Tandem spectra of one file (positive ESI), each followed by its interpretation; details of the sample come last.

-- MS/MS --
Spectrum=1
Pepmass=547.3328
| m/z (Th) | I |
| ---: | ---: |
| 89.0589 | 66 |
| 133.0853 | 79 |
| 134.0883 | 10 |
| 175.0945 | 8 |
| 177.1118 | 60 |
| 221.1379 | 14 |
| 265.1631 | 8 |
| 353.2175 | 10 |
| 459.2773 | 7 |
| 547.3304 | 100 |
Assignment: Likely dodecaethylene glycol, OCCOCCOCCOCCOCCOCCOCCOCCOCCOCCOCCOCCO (C24H50O13, [M+H]+). Likely class: Organooxygen compounds. Elutes at 3.1 min.
Candidates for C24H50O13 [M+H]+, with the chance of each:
dodecaethylene glycol, OCCOCCOCCOCCOCCOCCOCCOCCOCCOCCOCCOCCO 0.71
not listed 0.29
Assigned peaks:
89.0589 C4H9O2+ (*CCOCCO)
221.1379 C10H21O5+ (*CCOCCOCCOCCOCCO)
265.1631 C12H25O6+ (*CCOCCOCCOCCOCCOCCO)
353.2175 C16H33O8+ (*CCOCCOCCOCCOCCOCCOCCOCCO)
459.2773 C20H43O11+ (*OCCOCCOCCOCCOCCOCCOCCOCCOCCOCCO)
547.3304 C24H51O13+ (precursor)

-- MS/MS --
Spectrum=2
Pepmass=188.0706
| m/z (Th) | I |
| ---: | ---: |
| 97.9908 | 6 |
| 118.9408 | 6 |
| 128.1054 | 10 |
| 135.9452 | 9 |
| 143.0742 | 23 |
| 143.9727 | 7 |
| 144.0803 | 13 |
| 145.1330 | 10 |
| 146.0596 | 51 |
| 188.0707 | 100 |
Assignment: Composition C11H10NO2+; not identified further. Elutes at 2.4 min.

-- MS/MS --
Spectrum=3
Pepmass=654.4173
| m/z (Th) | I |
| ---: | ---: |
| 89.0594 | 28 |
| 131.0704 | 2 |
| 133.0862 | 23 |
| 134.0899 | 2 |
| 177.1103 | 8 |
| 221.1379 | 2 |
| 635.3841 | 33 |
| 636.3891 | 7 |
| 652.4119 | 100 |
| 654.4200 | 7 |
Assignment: [M+NH4]+ of C28H58O15; best candidate, uncertain: HO-PEG14-OH, OCCOCCOCCOCCOCCOCCOCCOCCOCCOCCOCCOCCOCCOCCO. The selected precursor is its M+2 isotope peak. Elutes at 3.2 min.

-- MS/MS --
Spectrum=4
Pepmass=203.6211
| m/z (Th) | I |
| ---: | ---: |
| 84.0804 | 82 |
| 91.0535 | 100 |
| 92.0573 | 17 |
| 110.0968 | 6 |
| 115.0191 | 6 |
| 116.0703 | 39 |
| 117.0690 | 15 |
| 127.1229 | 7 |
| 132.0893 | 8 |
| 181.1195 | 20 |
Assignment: Formula: undetermined. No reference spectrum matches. Elutes at 2.7 min.

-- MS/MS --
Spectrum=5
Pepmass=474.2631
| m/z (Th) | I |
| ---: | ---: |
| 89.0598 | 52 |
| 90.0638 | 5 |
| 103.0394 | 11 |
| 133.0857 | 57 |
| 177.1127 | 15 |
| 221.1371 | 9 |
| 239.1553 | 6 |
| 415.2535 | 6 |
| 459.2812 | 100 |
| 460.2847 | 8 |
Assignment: Low-mass fragments fit 103.0394 C4H7O3+, 89.0598 C4H9O2+. Often a marker: 89.0598 (polyethylene glycol unit); isomers are possible. Formula: undetermined. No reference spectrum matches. Elutes at 3.0 min.

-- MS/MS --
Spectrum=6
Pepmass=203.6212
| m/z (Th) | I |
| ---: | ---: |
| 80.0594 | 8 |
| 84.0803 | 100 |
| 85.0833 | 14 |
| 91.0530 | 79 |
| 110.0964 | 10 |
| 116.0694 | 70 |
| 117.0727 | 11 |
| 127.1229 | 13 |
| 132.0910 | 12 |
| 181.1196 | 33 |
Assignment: Formula: undetermined. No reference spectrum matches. Elutes at 2.7 min.

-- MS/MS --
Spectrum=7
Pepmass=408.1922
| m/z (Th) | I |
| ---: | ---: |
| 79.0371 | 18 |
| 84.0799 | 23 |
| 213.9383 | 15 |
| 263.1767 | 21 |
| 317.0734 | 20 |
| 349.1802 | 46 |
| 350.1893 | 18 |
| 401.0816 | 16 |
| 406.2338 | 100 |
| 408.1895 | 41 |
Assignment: Low-mass fragments fit 84.0799 C5H10N+. Often a marker: 84.0799 (lysine or pipecolate immonium); isomers are possible. Formula: undetermined. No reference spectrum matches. Elutes at 2.8 min.

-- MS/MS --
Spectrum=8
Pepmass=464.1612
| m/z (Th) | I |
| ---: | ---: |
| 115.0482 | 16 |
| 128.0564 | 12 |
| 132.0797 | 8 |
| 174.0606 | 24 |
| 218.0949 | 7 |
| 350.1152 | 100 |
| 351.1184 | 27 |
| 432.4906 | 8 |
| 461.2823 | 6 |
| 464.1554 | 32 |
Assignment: Best ion formula, uncertain: C20H26N5O6S+. Elutes at 3.1 min.
Candidates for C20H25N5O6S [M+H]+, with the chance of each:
CC1(C)SC(CNC(=O)C(NC(=O)N2CCNC(=O)C2=O)c2ccccc2)NC1C(=O)O (in silico) 0.11
not listed 0.89
Assigned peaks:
132.0797 C9H10N+
350.1152 C16H20N3O4S+
464.1554 C20H26N5O6S+ (precursor)

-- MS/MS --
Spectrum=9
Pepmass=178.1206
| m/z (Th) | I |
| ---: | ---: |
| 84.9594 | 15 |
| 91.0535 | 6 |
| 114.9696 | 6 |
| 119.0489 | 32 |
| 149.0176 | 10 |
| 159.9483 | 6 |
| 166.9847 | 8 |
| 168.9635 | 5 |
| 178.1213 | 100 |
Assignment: Best ion formula, uncertain: C9H17NNaO+. This ion alone may not settle the call. Elutes at 1.9 min.

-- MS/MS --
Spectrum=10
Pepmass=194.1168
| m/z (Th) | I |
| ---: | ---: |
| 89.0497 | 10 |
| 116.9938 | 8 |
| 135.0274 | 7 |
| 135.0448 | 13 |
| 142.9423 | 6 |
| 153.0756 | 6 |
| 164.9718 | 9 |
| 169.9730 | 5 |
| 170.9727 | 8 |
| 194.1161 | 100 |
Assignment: Best ion formula, uncertain: C11H16NO2+. This scan alone may not settle the call. Elutes at 2.2 min.

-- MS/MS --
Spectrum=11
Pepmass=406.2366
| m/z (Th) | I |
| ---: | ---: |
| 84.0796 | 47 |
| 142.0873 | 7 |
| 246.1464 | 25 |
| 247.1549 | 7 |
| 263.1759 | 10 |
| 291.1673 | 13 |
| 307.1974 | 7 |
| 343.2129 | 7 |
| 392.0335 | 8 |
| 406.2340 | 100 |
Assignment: Low-mass fragments fit 84.0796 C5H10N+. Often a marker: 84.0796 (lysine or pipecolate immonium); isomers are possible. Formula: undetermined. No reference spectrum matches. Elutes at 2.8 min.

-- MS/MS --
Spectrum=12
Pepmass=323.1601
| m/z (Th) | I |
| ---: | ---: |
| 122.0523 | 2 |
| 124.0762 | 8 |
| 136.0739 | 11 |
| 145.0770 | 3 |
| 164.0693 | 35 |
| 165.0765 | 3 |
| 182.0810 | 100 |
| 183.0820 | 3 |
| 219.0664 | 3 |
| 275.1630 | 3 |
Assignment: Ion C16H23N2O5+, likely [M+H]+ of C16H22N2O5; structure open. Likely class: Carboxylic acids and derivatives. This scan alone may not settle the call. Elutes at 3.0 min.
Candidates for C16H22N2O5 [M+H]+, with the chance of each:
CCOC(=O)C(Cc1ccccc1)NC(=O)CCC(N)C(=O)O (in silico) 0.13
not listed 0.87
Assigned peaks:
124.0762 C7H10NO+
164.0693 C9H10NO2+
182.0810 C9H12NO3+

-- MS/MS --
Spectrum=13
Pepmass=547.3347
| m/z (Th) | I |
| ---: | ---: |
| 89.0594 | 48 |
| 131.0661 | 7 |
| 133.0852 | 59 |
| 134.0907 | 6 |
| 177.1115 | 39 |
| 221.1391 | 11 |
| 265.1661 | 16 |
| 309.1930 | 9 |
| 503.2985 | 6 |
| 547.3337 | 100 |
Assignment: [M+H]+ of C24H50O13; best candidate, uncertain: dodecaethylene glycol, OCCOCCOCCOCCOCCOCCOCCOCCOCCOCCOCCOCCO. Elutes at 3.1 min.
Candidates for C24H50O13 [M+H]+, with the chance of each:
dodecaethylene glycol, OCCOCCOCCOCCOCCOCCOCCOCCOCCOCCOCCOCCO 0.69
not listed 0.31
Assigned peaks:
89.0594 C4H9O2+
221.1391 C10H21O5+
547.3337 C24H51O13+ (precursor)

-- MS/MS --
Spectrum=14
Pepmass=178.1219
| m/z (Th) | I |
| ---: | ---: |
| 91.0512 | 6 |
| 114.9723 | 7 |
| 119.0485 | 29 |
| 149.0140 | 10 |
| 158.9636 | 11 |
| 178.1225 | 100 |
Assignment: Best ion formula, uncertain: C11H16NO+. Elutes at 2.1 min.

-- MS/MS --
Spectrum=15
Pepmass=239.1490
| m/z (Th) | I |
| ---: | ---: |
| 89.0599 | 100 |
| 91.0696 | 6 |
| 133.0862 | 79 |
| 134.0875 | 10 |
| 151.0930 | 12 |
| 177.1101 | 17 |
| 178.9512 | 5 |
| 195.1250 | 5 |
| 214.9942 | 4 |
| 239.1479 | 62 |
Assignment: Likely pentaethylene glycol, OCCOCCOCCOCCOCCO (C10H22O6, [M+H]+). This scan alone may not settle the call. Elutes at 2.5 min.
Candidates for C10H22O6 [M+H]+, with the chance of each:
pentaethylene glycol, OCCOCCOCCOCCOCCO 0.86
not listed 0.14
Assigned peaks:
89.0599 C4H9O2+ (*CCOCCO)
239.1479 C10H23O6+ (precursor)

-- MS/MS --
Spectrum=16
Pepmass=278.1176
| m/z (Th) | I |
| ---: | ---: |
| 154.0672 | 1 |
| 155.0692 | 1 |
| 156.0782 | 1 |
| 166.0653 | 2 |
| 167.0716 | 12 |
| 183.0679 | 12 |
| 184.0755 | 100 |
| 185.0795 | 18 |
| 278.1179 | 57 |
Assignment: Formula: undetermined. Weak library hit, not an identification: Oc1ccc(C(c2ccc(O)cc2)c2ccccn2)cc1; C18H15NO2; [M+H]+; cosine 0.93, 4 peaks. Elutes at 2.9 min.

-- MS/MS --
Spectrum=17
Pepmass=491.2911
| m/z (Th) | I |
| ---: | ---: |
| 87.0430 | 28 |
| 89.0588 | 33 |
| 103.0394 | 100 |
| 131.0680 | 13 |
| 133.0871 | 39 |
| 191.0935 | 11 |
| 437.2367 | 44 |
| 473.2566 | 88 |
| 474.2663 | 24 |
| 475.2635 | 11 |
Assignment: Best ion formula, uncertain: C28H44O5P+. The call may need more than this one scan. Elutes at 3.0 min.

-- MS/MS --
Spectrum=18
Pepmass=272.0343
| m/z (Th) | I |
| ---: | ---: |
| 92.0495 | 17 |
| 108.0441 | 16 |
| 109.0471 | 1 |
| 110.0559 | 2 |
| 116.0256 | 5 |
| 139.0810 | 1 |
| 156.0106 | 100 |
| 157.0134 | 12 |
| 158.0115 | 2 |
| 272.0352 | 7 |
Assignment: Low-mass fragments fit 92.0495 C6H6N+. Candidate ion formulas, none certain: C9H10N3O5S+ (82% of fragment height); C7H15NO6PS+ (75% of fragment height). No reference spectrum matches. Elutes at 2.8 min.

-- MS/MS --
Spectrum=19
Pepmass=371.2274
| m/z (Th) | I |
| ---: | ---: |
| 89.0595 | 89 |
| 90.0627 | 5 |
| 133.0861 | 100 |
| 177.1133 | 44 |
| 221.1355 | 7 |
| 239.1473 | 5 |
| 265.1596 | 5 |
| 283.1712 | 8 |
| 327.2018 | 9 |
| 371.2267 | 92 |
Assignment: Composition C16H35O9+; not identified further. This scan alone may not settle the call. Elutes at 2.8 min.
Assigned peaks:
89.0595 C4H9O2+
239.1473 C10H23O6+
327.2018 C14H31O8+ (loss of C2H4O)
371.2267 C16H35O9+ (precursor)

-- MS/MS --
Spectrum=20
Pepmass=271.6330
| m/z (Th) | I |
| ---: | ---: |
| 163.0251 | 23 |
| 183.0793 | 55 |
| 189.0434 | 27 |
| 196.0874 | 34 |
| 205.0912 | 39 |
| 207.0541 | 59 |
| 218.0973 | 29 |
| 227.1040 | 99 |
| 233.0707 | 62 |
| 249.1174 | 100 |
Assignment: Formula: undetermined. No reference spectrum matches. Elutes at 3.0 min.

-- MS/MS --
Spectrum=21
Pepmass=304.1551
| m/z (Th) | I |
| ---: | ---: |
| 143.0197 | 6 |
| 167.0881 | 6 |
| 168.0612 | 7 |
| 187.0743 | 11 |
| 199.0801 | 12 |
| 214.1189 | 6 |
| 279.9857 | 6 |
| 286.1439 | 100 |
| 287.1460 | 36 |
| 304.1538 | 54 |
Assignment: Ion C17H22NO4+, likely [M+H]+ of C17H21NO4; structure open. Elutes at 2.5 min.
Candidates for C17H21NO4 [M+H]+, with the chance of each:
Hydromorphinol, CN1CCC23c4c5ccc(O)c4OC2C(O)CCC3(O)C1C5 0.46
nor-6-Oxycodol, COc1ccc2c3c1OC1C(O)CCC4(O)C(C2)NCCC314 0.07
not listed 0.47
Assigned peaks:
187.0743 C12H11O2+
286.1439 C17H20NO3+ (loss of H2O)
304.1538 C17H22NO4+ (precursor)

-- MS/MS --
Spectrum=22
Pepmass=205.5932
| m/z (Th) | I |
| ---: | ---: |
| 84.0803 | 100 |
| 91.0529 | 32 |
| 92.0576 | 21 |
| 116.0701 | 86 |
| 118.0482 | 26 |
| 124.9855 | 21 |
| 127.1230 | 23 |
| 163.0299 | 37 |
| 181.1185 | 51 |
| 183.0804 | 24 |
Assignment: Formula: undetermined. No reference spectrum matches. Elutes at 2.8 min.

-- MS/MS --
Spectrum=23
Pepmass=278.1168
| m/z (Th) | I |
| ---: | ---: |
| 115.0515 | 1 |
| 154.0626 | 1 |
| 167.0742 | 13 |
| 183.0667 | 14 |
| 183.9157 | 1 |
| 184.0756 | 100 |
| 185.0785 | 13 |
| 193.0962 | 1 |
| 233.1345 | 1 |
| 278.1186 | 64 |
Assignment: Candidate ion formulas, none certain: C10H20N3O4S+ (73% of fragment height). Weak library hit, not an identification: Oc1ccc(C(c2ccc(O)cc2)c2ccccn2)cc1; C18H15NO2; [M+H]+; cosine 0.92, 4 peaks. Elutes at 2.8 min.

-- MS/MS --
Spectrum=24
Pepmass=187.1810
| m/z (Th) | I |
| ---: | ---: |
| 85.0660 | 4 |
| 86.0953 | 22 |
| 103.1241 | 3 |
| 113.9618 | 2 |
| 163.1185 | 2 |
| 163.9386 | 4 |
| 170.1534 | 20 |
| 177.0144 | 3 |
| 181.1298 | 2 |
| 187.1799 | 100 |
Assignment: Ion C10H23N2O+, likely [M+H]+ of C10H22N2O; structure open. Likely class: Carboximidic acids and derivatives. This scan alone may not settle the call. Elutes at 2.5 min.
Assigned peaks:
86.0953 C5H12N+
170.1534 C10H20NO+ (loss of NH3)
187.1799 C10H23N2O+ (precursor)

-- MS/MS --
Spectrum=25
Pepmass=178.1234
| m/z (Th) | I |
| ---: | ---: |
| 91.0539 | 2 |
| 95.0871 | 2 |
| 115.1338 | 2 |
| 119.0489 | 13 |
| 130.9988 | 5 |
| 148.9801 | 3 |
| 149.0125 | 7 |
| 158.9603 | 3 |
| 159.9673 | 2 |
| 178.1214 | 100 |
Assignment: Composition C11H16NO+; not identified further. Elutes at 2.1 min.

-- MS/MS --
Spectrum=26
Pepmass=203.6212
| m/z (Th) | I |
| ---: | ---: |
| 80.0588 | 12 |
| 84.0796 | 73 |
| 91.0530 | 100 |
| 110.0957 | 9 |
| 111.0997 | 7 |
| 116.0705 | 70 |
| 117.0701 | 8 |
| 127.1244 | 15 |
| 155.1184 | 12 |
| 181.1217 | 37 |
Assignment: Formula: undetermined. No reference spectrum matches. Elutes at 2.7 min.

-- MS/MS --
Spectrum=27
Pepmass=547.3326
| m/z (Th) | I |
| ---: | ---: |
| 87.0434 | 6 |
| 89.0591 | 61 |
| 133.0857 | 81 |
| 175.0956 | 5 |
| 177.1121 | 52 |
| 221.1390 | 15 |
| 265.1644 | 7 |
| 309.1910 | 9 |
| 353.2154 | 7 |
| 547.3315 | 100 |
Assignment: Likely dodecaethylene glycol, OCCOCCOCCOCCOCCOCCOCCOCCOCCOCCOCCOCCO (C24H50O13, [M+H]+). Likely class: Organooxygen compounds. Elutes at 3.1 min.
Candidates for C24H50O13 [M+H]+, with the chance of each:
dodecaethylene glycol, OCCOCCOCCOCCOCCOCCOCCOCCOCCOCCOCCOCCO 0.71
not listed 0.29
Assigned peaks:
87.0434 C4H7O2+
89.0591 C4H9O2+ (*CCOCCO)
175.0956 C8H15O4+
221.1390 C10H21O5+ (*CCOCCOCCOCCOCCO)
265.1644 C12H25O6+ (*CCOCCOCCOCCOCCOCCO)
309.1910 C14H29O7+ (*CCOCCOCCOCCOCCOCCOCCO)
353.2154 C16H33O8+ (*CCOCCOCCOCCOCCOCCOCCOCCO)
547.3315 C24H51O13+ (precursor)

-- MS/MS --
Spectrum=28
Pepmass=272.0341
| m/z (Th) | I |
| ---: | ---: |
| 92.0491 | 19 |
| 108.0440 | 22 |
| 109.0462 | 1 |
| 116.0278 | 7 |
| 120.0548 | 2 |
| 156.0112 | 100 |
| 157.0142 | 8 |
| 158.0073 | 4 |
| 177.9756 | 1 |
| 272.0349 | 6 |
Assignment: Low-mass fragments fit 92.0491 C6H6N+. Candidate ion formulas, none certain: C9H10N3O5S+ (92% of fragment height). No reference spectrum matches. Elutes at 2.9 min.

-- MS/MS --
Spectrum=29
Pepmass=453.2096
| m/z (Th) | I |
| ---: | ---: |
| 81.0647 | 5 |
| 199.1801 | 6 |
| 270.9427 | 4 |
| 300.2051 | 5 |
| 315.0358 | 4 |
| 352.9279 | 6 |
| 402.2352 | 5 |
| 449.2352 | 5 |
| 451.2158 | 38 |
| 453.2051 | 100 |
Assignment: Best ion formula, uncertain: C24H31F2O6+. This scan alone may not settle the call. Elutes at 2.8 min.

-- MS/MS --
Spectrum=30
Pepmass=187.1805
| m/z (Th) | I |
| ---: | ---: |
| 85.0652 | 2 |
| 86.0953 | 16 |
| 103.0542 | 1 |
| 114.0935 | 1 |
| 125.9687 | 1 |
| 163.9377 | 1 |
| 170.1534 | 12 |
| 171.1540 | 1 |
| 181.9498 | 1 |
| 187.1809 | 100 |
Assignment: Ion C10H23N2O+, likely [M+H]+ of C10H22N2O; structure open. Likely class: Carboximidic acids and derivatives. This scan alone may not settle the call. Elutes at 2.5 min.
Assigned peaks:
85.0652 C5H9O+
86.0953 C5H12N+
170.1534 C10H20NO+ (loss of NH3)
187.1809 C10H23N2O+ (precursor)

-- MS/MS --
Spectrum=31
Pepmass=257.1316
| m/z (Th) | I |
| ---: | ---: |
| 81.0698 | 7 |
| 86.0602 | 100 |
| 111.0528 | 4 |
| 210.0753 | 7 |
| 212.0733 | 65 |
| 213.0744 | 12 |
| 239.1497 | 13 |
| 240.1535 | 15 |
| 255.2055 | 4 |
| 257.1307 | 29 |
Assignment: Neutral losses: C2H7N to 212.0733. Low-mass fragments fit 86.0602 C4H8NO+, 81.0698 C6H9+. Candidate ion formulas, none certain: C12H21N2O2S+ (51% of fragment height). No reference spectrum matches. Elutes at 2.4 min.

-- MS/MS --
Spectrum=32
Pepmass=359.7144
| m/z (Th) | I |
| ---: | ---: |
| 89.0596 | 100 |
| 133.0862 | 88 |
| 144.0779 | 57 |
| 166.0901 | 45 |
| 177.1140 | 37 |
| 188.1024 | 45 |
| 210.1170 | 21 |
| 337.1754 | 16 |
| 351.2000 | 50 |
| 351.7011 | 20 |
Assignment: Low-mass fragments fit 89.0596 C4H9O2+. Often a marker: 89.0596 (polyethylene glycol unit); isomers are possible. Formula: undetermined. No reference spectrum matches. Elutes at 3.3 min.

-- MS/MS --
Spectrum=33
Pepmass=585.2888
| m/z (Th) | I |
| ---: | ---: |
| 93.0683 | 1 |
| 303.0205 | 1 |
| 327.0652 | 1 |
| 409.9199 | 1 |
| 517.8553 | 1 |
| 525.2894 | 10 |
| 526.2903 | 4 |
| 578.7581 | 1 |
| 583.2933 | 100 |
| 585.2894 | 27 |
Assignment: Best ion formula, uncertain: C24H50KO13+. This ion alone may not settle the call. Some main peaks are unassigned, so the spectrum may be mixed. Elutes at 3.1 min.

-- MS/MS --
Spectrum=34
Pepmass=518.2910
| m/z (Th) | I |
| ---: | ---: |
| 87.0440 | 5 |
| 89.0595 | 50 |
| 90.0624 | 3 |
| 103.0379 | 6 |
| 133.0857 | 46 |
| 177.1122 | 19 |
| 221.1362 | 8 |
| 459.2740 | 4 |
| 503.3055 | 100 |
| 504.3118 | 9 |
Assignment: Low-mass fragments fit 103.0379 C4H7O3+, 89.0595 C4H9O2+. Often a marker: 89.0595 (polyethylene glycol unit); isomers are possible. Formula: undetermined. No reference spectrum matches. Elutes at 3.0 min.

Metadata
Source: Homo sapiens
MS platform: maXis impact HD
Run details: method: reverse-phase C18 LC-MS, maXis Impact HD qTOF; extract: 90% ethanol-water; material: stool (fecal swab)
Title: American Gut Phase 1 - Metabolomics
Tags: human, stool, fecal, metabolome
